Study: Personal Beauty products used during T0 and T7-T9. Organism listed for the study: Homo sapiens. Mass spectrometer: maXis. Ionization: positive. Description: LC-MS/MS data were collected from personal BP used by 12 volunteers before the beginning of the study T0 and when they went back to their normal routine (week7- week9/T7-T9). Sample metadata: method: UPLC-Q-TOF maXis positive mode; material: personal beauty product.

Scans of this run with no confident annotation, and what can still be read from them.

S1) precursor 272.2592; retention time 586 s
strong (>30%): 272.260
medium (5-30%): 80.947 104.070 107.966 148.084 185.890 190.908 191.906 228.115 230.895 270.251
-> Tentative composition C16H34NO2+. Much of the strong signal is not assigned to this ion.

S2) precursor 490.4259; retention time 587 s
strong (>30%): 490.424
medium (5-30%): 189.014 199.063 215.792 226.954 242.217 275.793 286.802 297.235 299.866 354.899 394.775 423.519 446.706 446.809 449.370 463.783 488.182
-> Tentative composition C29H57NNaO3+. Another ion of the same compound would help confirm this.

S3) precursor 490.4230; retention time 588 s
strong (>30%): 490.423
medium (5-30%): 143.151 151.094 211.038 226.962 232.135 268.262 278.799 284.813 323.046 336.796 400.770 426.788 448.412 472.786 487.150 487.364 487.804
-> Losses from the precursor: C2H2O to 448.412. Tentative composition C29H57NNaO3+. Another ion of the same compound would help confirm this. Much of the strong signal is not assigned to this ion.

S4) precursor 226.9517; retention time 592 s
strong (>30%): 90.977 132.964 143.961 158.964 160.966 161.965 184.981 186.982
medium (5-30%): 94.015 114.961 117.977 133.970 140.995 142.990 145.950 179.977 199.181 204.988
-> Likely inorganic or metal-containing ion. Confidence 0.80.

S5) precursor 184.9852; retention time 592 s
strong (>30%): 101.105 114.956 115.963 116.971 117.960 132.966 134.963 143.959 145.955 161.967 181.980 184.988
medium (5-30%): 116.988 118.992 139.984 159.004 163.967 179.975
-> Likely inorganic or metal-containing ion. A better scan would help confirm this. Confidence 0.77.

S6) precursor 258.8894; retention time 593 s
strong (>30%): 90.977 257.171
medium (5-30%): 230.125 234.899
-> Likely inorganic or metal-containing ion. A better scan would help confirm this. Confidence 0.78.

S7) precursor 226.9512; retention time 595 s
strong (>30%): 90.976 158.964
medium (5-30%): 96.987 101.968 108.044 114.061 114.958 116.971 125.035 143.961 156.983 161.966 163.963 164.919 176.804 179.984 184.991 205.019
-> Likely inorganic or metal-containing ion. A better scan would help confirm this. Confidence 0.78.

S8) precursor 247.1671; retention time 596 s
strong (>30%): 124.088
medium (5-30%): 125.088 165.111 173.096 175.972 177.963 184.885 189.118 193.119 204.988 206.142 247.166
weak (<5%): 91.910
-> Tentative composition C12H19N6+. A better scan would help confirm this.

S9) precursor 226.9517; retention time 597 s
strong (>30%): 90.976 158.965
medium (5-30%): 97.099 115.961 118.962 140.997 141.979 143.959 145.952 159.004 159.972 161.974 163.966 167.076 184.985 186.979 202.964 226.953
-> Likely inorganic or metal-containing ion. A better scan would help confirm this. Confidence 0.78.

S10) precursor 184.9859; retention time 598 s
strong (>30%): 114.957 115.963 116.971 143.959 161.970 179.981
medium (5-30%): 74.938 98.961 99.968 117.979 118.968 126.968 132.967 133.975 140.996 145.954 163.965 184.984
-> Likely inorganic or metal-containing ion. Confidence 0.80.

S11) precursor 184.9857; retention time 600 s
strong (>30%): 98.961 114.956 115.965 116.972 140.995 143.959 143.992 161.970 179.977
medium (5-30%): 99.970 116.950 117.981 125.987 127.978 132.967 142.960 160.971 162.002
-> Likely inorganic or metal-containing ion. Confidence 0.80.
